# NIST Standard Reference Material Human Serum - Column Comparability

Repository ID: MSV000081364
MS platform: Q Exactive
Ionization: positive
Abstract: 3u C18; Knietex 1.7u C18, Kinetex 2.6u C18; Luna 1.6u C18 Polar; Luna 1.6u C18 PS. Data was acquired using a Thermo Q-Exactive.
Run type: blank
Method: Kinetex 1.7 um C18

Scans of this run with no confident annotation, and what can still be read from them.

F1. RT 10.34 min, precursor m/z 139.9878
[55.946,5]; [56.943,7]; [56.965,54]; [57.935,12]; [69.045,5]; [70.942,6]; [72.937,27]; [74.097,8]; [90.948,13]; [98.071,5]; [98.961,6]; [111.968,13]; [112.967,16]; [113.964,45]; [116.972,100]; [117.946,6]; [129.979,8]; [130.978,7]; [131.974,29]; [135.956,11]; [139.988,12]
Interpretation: Likely inorganic or metal-containing ion.

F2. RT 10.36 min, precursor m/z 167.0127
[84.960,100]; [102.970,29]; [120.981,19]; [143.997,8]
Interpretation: Likely inorganic or metal-containing ion.

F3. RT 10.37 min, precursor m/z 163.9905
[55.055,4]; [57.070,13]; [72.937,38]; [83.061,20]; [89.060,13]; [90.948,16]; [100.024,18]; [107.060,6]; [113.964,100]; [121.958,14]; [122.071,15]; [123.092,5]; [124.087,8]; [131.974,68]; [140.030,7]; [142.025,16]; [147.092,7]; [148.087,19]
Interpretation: Likely inorganic or metal-containing ion.

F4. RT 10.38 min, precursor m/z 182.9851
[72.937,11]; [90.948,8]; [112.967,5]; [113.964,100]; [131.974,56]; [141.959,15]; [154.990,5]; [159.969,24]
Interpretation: Likely inorganic or metal-containing ion.

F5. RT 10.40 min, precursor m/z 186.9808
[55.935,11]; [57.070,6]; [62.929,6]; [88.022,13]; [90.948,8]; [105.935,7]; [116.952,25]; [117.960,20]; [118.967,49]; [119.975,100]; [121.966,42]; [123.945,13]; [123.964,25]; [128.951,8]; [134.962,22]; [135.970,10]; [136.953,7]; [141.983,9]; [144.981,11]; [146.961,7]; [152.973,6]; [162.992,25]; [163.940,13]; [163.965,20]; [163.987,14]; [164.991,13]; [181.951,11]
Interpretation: Likely inorganic or metal-containing ion.

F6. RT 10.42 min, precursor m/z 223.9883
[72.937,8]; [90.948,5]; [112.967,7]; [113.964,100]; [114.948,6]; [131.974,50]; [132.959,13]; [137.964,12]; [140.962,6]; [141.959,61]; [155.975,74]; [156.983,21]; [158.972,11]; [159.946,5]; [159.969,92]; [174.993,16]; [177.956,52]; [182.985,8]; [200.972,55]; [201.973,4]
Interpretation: Likely inorganic or metal-containing ion.

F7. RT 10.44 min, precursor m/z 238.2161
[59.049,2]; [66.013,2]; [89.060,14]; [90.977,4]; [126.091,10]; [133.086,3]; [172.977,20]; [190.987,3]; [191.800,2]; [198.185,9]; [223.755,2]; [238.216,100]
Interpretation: Ion formula probably C15H28NO+. This scan alone may not settle the call.

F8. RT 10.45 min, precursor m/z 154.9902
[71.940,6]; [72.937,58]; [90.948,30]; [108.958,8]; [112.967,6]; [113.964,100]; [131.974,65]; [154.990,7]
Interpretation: Likely inorganic or metal-containing ion.

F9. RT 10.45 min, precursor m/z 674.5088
[59.050,100] C3H7O+; [73.029,43] C3H5O2+; [73.065,11] C4H9O+; [80.055,27]; [87.044,30] C4H7O2+; [89.060,83] C4H9O2+; [102.067,19]; [115.075,7] C6H11O2+; [117.091,45] C6H13O2+; [124.081,10]; [133.086,43] C6H13O3+; [146.094,6]; [155.099,6]; [175.133,9] C9H19O3+; [177.112,10] C8H17O4+; [221.138,8] C10H21O5+; [304.267,5]; [571.527,5]
Interpretation: [M+NH4]+ of C33H68O12; best candidate, uncertain: PPG (11), CC(O)COC(C)COC(C)COC(C)COC(C)COC(C)COC(C)COC(C)COC(C)COC(C)COC(C)CO.
Candidates for C33H68O12 [M+NH4]+, with the chance of each: PPG (11), CC(O)COC(C)COC(C)COC(C)COC(C)COC(C)COC(C)COC(C)COC(C)COC(C)COC(C)CO, p=54%; other, p=46%

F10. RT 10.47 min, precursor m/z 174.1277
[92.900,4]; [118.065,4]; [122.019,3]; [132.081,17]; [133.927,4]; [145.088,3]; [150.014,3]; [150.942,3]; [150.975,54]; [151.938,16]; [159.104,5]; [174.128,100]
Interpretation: Ion formula C12H16N+; adduct and structure open. This scan alone may not settle the call.

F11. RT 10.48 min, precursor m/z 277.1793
[57.070,63] C4H9+; [71.085,5] C5H11+; [89.060,6]; [90.977,13]; [147.044,76] C9H7O2+; [165.055,100] C9H9O3+; [203.106,25] C13H15O2+; [213.923,7]; [221.117,43] C13H17O3+
Interpretation: [M+H]+ of C17H24O3; a weak lead is 3,5-Di-tert-butyl-4-hydroxycinnamic acid, (E)-, CC(C)(C)c1cc(C=CC(=O)O)cc(C(C)(C)C)c1O or something close to it.
Candidates for C17H24O3 [M+H]+, with the chance of each: 3,5-Di-tert-butyl-4-hydroxycinnamic acid, (E)-, CC(C)(C)c1cc(C=CC(=O)O)cc(C(C)(C)C)c1O, p=41%; 6,8-ditert-butyl-2-hydroxy-2,3-dihydrochromen-4-one, CC(C)(C)c1cc2c(c(C(C)(C)C)c1)OC(O)CC2=O, p=4%; other, p=55%

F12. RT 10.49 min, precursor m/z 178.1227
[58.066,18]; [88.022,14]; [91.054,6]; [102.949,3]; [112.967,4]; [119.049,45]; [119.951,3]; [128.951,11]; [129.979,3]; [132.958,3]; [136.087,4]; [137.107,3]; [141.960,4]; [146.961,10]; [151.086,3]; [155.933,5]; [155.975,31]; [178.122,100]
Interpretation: Ion formula C11H16NO+; adduct and structure open.

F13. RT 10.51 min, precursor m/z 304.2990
[57.070,2] C4H9+; [71.086,1] C5H11+; [80.050,20] C5H6N+; [90.977,14]; [111.050,1]; [113.060,1]; [253.079,1]; [253.879,1]; [304.299,100] precursor
Interpretation: Likely Cetylpyridinium, CCCCCCCCCCCCCCCC[n+]1ccccc1 or a close isomer (C21H38N, [M]+).
Candidates for C21H38N [M]+, with the chance of each: Cetylpyridinium, CCCCCCCCCCCCCCCC[n+]1ccccc1, p=47%; other, p=53%

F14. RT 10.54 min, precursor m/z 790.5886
[56.897,5]; [59.050,100] C3H7O+; [73.029,13] C3H5O2+; [89.060,29] C4H9O2+ (*COC(C)CO); [116.049,6]; [117.091,44] C6H13O2+; [133.086,34] C6H13O3+; [171.965,8]; [175.133,30] C9H19O3+; [368.743,8]; [384.707,7]; [607.544,8]; [702.388,8]
Interpretation: Likely CC(O)COC(C)COC(C)COC(C)COC(C)COC(C)COC(C)COC(C)COC(C)COC(C)COC(C)COC(C)COC(C)CO (C39H80O14, [M+NH4]+). Likely class: Organooxygen compounds. This scan alone may not settle the call.
Candidates for C39H80O14 [M+NH4]+, with the chance of each: CC(O)COC(C)COC(C)COC(C)COC(C)COC(C)COC(C)COC(C)COC(C)COC(C)COC(C)COC(C)COC(C)CO, p=72%; other, p=28%

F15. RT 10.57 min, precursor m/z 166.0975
[83.061,20] C4H7N2+; [84.045,5] C4H6NO+; [84.960,60]; [102.970,16]; [107.060,8] C6H7N2+; [120.981,9]; [124.087,100] C6H10N3+; [125.071,10] C6H9N2O+; [125.082,32]; [143.997,5]; [148.087,18] C8H10N3+; [149.073,8]; [149.082,5]; [166.097,49] precursor
Interpretation: Ion formula probably C8H12N3O+.
Candidates for C8H11N3O [M+H]+, with the chance of each: N-(4,6-dimethylpyrimidin-2-yl)acetamide, CC(=O)Nc1nc(C)cc(C)n1, p=4%; 1-(4,6-dimethyl-1,3,5-triazin-2-yl)propan-2-one, CC(=O)Cc1nc(C)nc(C)n1, p=3%; N-(2,6-dimethylpyrimidin-4-yl)acetamide, CC(=O)Nc1cc(C)nc(C)n1 (in silico), p=3%; other, p=90%

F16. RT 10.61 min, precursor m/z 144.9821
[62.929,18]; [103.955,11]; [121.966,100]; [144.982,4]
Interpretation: Likely inorganic or metal-containing ion.
